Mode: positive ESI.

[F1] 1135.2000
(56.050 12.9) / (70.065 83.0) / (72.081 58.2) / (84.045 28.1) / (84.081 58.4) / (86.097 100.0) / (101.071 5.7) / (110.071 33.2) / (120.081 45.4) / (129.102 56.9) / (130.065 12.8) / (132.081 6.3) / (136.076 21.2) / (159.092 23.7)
By mass alone: 159.092 C10H11N2+, 136.076 C8H10NO+, 132.081 C9H10N+, 130.065 C9H8N+, 120.081 C8H10N+, 110.071 C5H8N3+, 101.071 C4H9N2O+, 86.097 C5H12N+, 84.081 C5H10N+, 84.045 C4H6NO+, 72.081 C4H10N+, 70.065 C4H8N+, 56.050 C3H6N+. Often a marker: 159.092 (tryptophan immonium), 136.076 (tyrosine immonium), 120.081 (phenylalanine immonium); isomers are possible. Observed at 4.6 min.

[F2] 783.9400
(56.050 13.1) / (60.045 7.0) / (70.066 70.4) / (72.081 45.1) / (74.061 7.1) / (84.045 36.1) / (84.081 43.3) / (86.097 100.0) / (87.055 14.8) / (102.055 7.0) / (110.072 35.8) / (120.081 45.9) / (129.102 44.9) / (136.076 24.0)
By mass alone: 136.076 C8H10NO+, 120.081 C8H10N+, 110.072 C5H8N3+, 102.055 C4H8NO2+, 87.055 C3H7N2O+, 86.097 C5H12N+, 84.081 C5H10N+, 84.045 C4H6NO+, 74.061 C3H8NO+, 72.081 C4H10N+, 70.066 C4H8N+, 60.045 C2H6NO+, 56.050 C3H6N+. Often a marker: 136.076 (tyrosine immonium), 120.081 (phenylalanine immonium), 110.072 (histidine immonium); isomers are possible. Observed at 4.6 min.

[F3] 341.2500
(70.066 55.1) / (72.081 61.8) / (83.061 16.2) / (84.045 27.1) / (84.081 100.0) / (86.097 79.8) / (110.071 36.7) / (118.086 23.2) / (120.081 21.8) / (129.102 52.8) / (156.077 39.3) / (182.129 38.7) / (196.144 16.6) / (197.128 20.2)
By mass alone: 120.081 C8H10N+, 118.086 C5H12NO2+, 110.071 C5H8N3+, 86.097 C5H12N+, 84.081 C5H10N+, 84.045 C4H6NO+, 83.061 C4H7N2+, 72.081 C4H10N+, 70.066 C4H8N+. Often a marker: 120.081 (phenylalanine immonium), 110.071 (histidine immonium), 86.097 (leucine or isoleucine immonium); isomers are possible. Observed at 1.5 min.

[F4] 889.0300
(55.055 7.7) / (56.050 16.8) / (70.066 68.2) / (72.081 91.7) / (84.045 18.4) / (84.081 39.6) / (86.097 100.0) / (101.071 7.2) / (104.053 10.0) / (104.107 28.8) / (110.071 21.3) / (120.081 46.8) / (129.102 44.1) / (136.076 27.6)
By mass alone: 136.076 C8H10NO+, 120.081 C8H10N+, 110.071 C5H8N3+, 104.107 C5H14NO+, 101.071 C4H9N2O+, 86.097 C5H12N+, 84.081 C5H10N+, 84.045 C4H6NO+, 72.081 C4H10N+, 70.066 C4H8N+, 56.050 C3H6N+, 55.055 C4H7+. Often a marker: 136.076 (tyrosine immonium), 120.081 (phenylalanine immonium), 110.071 (histidine immonium); isomers are possible. Observed at 5.9 min.

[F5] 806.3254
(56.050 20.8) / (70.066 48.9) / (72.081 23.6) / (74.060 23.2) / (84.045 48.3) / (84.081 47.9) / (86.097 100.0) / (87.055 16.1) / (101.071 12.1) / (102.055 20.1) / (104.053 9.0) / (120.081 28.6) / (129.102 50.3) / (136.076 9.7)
By mass alone: 136.076 C8H10NO+, 120.081 C8H10N+, 102.055 C4H8NO2+, 101.071 C4H9N2O+, 87.055 C3H7N2O+, 86.097 C5H12N+, 84.081 C5H10N+, 84.045 C4H6NO+, 74.060 C3H8NO+, 72.081 C4H10N+, 70.066 C4H8N+, 56.050 C3H6N+. Often a marker: 120.081 (phenylalanine immonium), 86.097 (leucine or isoleucine immonium), 84.081 (lysine or pipecolate immonium); isomers are possible. Observed at 4.2 min.

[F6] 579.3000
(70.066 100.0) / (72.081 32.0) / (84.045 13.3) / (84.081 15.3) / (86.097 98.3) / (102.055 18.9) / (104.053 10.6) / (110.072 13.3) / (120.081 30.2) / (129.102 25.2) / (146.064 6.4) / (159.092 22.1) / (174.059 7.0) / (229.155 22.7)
Candidate ion formulas, none certain: C32H43N4O4S+ (score 0.09, explains 100%). By mass alone: 159.092 C10H11N2+, 120.081 C8H10N+, 110.072 C5H8N3+, 102.055 C4H8NO2+, 86.097 C5H12N+, 84.081 C5H10N+, 84.045 C4H6NO+, 72.081 C4H10N+, 70.066 C4H8N+. Often a marker: 159.092 (tryptophan immonium), 120.081 (phenylalanine immonium), 86.097 (leucine or isoleucine immonium); isomers are possible. Observed at 3.8 min.

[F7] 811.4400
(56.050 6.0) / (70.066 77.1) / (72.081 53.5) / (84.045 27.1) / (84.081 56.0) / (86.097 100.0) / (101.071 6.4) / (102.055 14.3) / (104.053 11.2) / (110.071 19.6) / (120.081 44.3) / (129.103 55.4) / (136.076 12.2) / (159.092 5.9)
By mass alone: 159.092 C10H11N2+, 136.076 C8H10NO+, 120.081 C8H10N+, 110.071 C5H8N3+, 102.055 C4H8NO2+, 101.071 C4H9N2O+, 86.097 C5H12N+, 84.081 C5H10N+, 84.045 C4H6NO+, 72.081 C4H10N+, 70.066 C4H8N+, 56.050 C3H6N+. Often a marker: 120.081 (phenylalanine immonium), 110.071 (histidine immonium), 86.097 (leucine or isoleucine immonium); isomers are possible. Observed at 4.0 min.

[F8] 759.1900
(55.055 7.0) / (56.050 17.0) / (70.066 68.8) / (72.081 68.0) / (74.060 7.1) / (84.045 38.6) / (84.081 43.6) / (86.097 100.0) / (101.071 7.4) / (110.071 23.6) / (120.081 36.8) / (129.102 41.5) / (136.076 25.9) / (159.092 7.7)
Candidate ion formulas, none certain: C22H39N4O25+ (score 0.55, explains 95%). The first would be C22H38N4O25 as [M+H]+. Assuming C22H39N4O25+: peaks explained: 159.092 C10H11N2+, 136.076 C8H10NO+, 120.081 C8H10N+, 110.071 C5H8N3+, 101.071 C4H9N2O+, 86.097 C5H12N+, 84.081 C5H10N+, 84.045 C4H6NO+, 74.060 C3H8NO+, 72.081 C4H10N+, 70.066 C4H8N+, 56.050 C3H6N+, 55.055 C4H7+. Observed at 5.1 min.

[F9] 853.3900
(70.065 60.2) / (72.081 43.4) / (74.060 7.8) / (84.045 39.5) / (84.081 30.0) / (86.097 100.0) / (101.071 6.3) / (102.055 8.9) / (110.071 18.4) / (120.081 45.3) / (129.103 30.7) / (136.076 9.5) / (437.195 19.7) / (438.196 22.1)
By mass alone: 136.076 C8H10NO+, 120.081 C8H10N+, 110.071 C5H8N3+, 102.055 C4H8NO2+, 101.071 C4H9N2O+, 86.097 C5H12N+, 84.081 C5H10N+, 84.045 C4H6NO+, 74.060 C3H8NO+, 72.081 C4H10N+, 70.065 C4H8N+. Often a marker: 120.081 (phenylalanine immonium), 110.071 (histidine immonium), 86.097 (leucine or isoleucine immonium); isomers are possible. Observed at 5.5 min.

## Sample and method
Source: Mus musculus
Acquired on: Q Exactive
Method: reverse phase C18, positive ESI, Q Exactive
Extract: methanol-water (1:1)
Material: duodenum
Dataset: ABX 3D Mouse Plates 1-16
